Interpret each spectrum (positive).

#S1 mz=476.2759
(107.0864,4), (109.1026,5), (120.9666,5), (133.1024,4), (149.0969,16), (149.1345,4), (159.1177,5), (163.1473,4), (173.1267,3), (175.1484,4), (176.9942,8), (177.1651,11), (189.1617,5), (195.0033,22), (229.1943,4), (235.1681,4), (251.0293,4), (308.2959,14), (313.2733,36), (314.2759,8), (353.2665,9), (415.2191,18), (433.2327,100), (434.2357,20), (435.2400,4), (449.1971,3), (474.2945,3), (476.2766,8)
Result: Tentatively the lipid LPE 16:0 (C21H44NO7P, [M+Na]+). It comes off at 385 s.
Peak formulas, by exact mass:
476.2766 = C21H44NNaO7P+ (precursor)
433.2327 = C19H39NaO7P+
353.2665 = C19H38NaO4+
308.2959 = C20H38NO+
195.0033 = C3H9NaO6P+
177.1651 = C13H21+
175.1484 = C13H19+
159.1177 = C12H15+
149.0969 = C10H13O+
109.1026 = C8H13+

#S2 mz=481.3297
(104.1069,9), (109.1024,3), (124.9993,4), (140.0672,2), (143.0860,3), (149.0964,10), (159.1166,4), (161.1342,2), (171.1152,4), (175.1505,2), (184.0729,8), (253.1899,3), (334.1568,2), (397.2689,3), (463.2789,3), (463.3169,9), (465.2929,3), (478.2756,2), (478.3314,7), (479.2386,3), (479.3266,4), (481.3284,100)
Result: Fragments with one fitting formula: 143.0860 C11H11+, 109.1024 C8H13+, 104.1069 C5H14NO+. Often a marker: 104.1069 (choline); isomers are possible. It comes off at 377 s.

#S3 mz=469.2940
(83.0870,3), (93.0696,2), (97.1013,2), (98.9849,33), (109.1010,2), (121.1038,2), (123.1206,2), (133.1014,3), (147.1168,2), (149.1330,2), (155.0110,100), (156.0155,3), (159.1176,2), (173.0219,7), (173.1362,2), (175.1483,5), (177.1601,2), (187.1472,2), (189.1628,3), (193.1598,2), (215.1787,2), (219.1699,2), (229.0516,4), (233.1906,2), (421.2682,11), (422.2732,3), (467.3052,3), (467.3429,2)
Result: Tentatively the lipid LPG O-16:1 (C22H45O8P, [M+H]+). It comes off at 411 s.
Peak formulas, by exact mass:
175.1483 = C13H19+
173.0219 = C3H10O6P+
155.0110 = C3H8O5P+
98.9849 = H4O4P+

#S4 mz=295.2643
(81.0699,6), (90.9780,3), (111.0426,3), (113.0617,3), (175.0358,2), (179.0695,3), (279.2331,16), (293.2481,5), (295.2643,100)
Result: Ion C19H35O2+, likely [M+H]+ of C19H34O2; structure open. It comes off at 448 s.
Peak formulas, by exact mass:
295.2643 = C19H35O2+ (precursor)
279.2331 = C18H31O2+
81.0699 = C6H9+

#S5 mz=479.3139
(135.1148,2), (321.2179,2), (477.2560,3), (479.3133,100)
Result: Ion formula C29H44NaO4+; adduct and structure open. This ion alone may not settle the call. It comes off at 426 s.

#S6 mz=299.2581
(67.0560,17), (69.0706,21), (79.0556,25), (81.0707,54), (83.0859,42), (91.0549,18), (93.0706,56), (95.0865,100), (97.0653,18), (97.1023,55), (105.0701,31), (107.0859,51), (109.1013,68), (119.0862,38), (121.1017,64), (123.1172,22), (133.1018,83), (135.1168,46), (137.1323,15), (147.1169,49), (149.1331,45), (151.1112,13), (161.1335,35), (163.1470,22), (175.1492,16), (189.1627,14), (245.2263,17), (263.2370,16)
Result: Tentatively the lipid FA 18:1;O (C18H34O3, [M+H]+). It comes off at 395 s.
Peak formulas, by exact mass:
263.2370 = C18H31O+
245.2263 = C18H29+
161.1335 = C12H17+
149.1331 = C11H17+
147.1169 = C11H15+
137.1323 = C10H17+
135.1168 = C10H15+
133.1018 = C10H13+
123.1172 = C9H15+
121.1017 = C9H13+
119.0862 = C9H11+
109.1013 = C8H13+
107.0859 = C8H11+
105.0701 = C8H9+
97.1023 = C7H13+
97.0653 = C6H9O+
95.0865 = C7H11+
93.0706 = C7H9+
91.0549 = C7H7+
83.0859 = C6H11+
81.0707 = C6H9+
69.0706 = C5H9+

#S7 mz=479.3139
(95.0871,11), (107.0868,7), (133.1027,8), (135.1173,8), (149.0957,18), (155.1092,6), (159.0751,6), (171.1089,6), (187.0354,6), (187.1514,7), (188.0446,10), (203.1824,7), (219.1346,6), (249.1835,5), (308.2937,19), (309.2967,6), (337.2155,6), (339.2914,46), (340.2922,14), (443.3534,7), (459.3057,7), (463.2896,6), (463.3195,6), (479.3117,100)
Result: Fragments with one fitting formula: 135.1173 C10H15+, 107.0868 C8H11+. It comes off at 393 s.

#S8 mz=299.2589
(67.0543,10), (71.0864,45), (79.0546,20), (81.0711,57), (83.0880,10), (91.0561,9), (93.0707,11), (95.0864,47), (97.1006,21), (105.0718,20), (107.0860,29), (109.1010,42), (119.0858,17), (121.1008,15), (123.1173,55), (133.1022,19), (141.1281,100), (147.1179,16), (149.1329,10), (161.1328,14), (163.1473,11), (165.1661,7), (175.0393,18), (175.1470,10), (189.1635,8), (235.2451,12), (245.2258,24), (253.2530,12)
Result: Tentatively 10-Oxooctadecanoic acid, CCCCCCCCC(=O)CCCCCCCCC(=O)O (C18H34O3, [M+H]+). Class: Fatty Acyls. It comes off at 433 s.
Candidates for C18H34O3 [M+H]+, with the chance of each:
10-Oxooctadecanoic acid, CCCCCCCCC(=O)CCCCCCCCC(=O)O, p=65%
something else, p=35%
Peak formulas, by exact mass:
253.2530 = C17H33O+
161.1328 = C12H17+
149.1329 = C11H17+
147.1179 = C11H15+
141.1281 = C9H17O+
133.1022 = C10H13+
123.1173 = C9H15+
121.1008 = C9H13+
119.0858 = C9H11+
109.1010 = C8H13+
107.0860 = C8H11+
95.0864 = C7H11+
93.0707 = C7H9+
81.0711 = C6H9+
79.0546 = C6H7+
71.0864 = C5H11+
67.0543 = C5H7+

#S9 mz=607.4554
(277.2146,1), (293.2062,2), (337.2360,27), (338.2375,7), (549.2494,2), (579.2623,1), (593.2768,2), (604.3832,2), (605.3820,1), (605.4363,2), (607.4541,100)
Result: Ion formula probably C34H64NaO7+. A better scan would help confirm this. It comes off at 439 s.
Peak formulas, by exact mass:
607.4541 = C34H64NaO7+ (precursor)
337.2360 = C18H34NaO4+
277.2146 = C16H30NaO2+

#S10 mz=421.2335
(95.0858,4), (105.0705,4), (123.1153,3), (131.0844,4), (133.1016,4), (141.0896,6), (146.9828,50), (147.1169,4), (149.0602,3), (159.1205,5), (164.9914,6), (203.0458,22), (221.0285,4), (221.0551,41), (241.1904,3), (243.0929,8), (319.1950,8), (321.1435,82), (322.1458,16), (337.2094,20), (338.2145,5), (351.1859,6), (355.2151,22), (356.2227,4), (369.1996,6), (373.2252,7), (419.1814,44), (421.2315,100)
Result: Fragments with one fitting formula: 147.1169 C11H15+, 95.0858 C7H11+. It comes off at 401 s.

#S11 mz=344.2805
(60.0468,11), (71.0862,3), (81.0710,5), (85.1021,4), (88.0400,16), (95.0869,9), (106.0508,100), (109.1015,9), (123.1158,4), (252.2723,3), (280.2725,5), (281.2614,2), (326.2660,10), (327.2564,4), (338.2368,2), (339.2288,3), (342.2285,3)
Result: Ion formula probably C19H38NO4+. This spectrum alone may not be enough to confirm it. It comes off at 424 s.
Peak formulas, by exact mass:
109.1015 = C8H13+
95.0869 = C7H11+
85.1021 = C6H13+
81.0710 = C6H9+

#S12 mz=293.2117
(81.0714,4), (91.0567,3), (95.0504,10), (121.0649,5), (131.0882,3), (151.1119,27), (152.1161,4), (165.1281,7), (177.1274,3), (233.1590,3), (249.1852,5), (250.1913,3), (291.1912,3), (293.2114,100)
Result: Ion C18H29O3+, likely [M+H]+ of C18H28O3; structure open. A better scan would help confirm this. It comes off at 370 s.
Candidates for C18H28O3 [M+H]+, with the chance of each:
CCC=CCCOC(=O)CC1CCC(=O)C1CC=CCC, p=31%
CCC=CCC1C(=O)CCC1CCCCCC=CC(=O)O, p=5%
Mueggelone, CCC=CCC1OC1C=CC1CCCCCCCC(=O)O1, p=3%
something else, p=61%
Peak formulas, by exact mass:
293.2114 = C18H29O3+ (precursor)
249.1852 = C16H25O2+
177.1274 = C12H17O+
165.1281 = C11H17O+
151.1119 = C10H15O+
121.0649 = C8H9O+
95.0504 = C6H7O+

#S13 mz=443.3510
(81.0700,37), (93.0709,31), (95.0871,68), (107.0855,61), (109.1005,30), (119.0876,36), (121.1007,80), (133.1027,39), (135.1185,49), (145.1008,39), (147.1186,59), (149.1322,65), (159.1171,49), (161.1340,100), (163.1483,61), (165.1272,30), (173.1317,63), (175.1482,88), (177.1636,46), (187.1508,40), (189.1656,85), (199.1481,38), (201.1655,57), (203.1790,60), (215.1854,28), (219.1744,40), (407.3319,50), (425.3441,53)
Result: Ion formula C29H47O3+; adduct and structure open. A better scan would help confirm this. It comes off at 450 s.
Candidates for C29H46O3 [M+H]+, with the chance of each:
CC(=O)C1CCC2(C=O)CCC3(C)C(CCC4C5(C)CCC(O)C(C)(C)C5CCC43C)C12, p=15%
C=C(C)C1CCC2(C(=O)O)CCC3C(CCC4C3(C)CCC3C(C)(C)C(O)CCC34C)C12, p=6%
something else, p=79%
Peak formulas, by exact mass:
425.3441 = C29H45O2+
407.3319 = C29H43O+
219.1744 = C15H23O+
201.1655 = C15H21+
199.1481 = C15H19+
189.1656 = C14H21+
177.1636 = C13H21+
175.1482 = C13H19+
165.1272 = C11H17O+
163.1483 = C12H19+
161.1340 = C12H17+
159.1171 = C12H15+
149.1322 = C11H17+
133.1027 = C10H13+
107.0855 = C8H11+
93.0709 = C7H9+
81.0700 = C6H9+

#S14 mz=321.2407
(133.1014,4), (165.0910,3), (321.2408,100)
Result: Tentatively 10-Oxooctadecanoic acid, CCCCCCCCC(=O)CCCCCCCCC(=O)O (C18H34O3, [M+Na]+). Class: Fatty Acyls. This ion alone may not settle the call. It comes off at 433 s.
Peak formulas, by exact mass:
321.2408 = C18H34NaO3+ (precursor)
133.1014 = C10H13+

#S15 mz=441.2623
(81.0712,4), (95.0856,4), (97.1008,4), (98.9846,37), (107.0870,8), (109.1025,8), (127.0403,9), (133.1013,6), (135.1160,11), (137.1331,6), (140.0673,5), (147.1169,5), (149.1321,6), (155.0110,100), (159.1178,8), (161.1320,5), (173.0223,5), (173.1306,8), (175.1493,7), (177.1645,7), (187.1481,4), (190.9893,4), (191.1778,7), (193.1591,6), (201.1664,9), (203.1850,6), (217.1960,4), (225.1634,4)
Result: Tentatively the lipid LPG O-14:1 (C20H41O8P, [M+H]+). It comes off at 370 s.
Peak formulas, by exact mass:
225.1634 = C10H26O3P+
217.1960 = C16H25+
193.1591 = C13H21O+
187.1481 = C14H19+
177.1645 = C13H21+
175.1493 = C13H19+
173.0223 = C3H10O6P+
159.1178 = C12H15+
155.0110 = C3H8O5P+
147.1169 = C11H15+
137.1331 = C10H17+
133.1013 = C10H13+
127.0403 = C6H7O3+
109.1025 = C8H13+
107.0870 = C8H11+
98.9846 = H4O4P+
97.1008 = C7H13+
95.0856 = C7H11+
81.0712 = C6H9+

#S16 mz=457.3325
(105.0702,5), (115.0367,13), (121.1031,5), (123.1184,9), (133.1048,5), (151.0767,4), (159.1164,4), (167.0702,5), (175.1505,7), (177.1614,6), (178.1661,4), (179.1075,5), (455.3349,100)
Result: Ion formula C29H45O4+; adduct and structure open. A better scan would help confirm this. Some main peaks are unassigned, so the spectrum may be mixed. It comes off at 428 s.

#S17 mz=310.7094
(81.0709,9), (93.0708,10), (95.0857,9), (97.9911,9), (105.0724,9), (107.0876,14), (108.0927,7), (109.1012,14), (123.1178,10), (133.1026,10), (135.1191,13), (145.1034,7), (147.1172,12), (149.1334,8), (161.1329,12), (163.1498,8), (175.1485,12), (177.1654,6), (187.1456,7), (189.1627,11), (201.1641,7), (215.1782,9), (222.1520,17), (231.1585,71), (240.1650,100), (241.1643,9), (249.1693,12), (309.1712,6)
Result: Fragments with one fitting formula: 109.1012 C8H13+, 95.0857 C7H11+, 93.0708 C7H9+, 81.0709 C6H9+. It comes off at 437 s.

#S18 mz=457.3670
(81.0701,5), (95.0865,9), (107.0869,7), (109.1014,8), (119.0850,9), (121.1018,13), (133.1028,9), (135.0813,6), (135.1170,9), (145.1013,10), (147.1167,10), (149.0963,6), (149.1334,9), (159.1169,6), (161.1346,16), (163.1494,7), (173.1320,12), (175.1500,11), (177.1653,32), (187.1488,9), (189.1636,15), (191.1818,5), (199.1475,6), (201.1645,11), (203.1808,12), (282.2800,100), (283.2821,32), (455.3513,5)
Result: Ion C30H49O3+, likely [M+H]+ of C30H48O3; structure open. Some main peaks are unassigned, so the spectrum may be mixed. It comes off at 375 s.

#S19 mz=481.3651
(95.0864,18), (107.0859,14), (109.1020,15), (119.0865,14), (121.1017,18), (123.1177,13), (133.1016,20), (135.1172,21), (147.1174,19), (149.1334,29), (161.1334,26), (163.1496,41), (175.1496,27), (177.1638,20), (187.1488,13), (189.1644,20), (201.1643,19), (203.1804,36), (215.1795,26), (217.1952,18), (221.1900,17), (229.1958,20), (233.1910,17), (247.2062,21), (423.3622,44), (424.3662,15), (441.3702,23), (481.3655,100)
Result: Ion C30H50NaO3+, likely [M+Na]+ of C30H50O3; structure open. It comes off at 437 s.
Peak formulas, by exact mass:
481.3655 = C30H50NaO3+ (precursor)
247.2062 = C17H27O+
233.1910 = C16H25O+
229.1958 = C17H25+
221.1900 = C15H25O+
217.1952 = C16H25+
215.1795 = C16H23+
203.1804 = C15H23+
201.1643 = C15H21+
189.1644 = C14H21+
187.1488 = C14H19+
177.1638 = C13H21+
175.1496 = C13H19+
163.1496 = C12H19+
161.1334 = C12H17+
149.1334 = C11H17+
147.1174 = C11H15+
135.1172 = C10H15+
133.1016 = C10H13+
123.1177 = C9H15+
121.1017 = C9H13+
119.0865 = C9H11+
109.1020 = C8H13+
107.0859 = C8H11+
95.0864 = C7H11+

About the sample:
Species: Mus musculus
Instrument: maXis
Health: healthy
Treatment: Salmonella infection
Extract: 50% methanol
Sex: female
Method: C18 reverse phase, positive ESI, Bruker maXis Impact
Material: feces
Time: day 10
Study: SEED - Mouse Fecal Samples
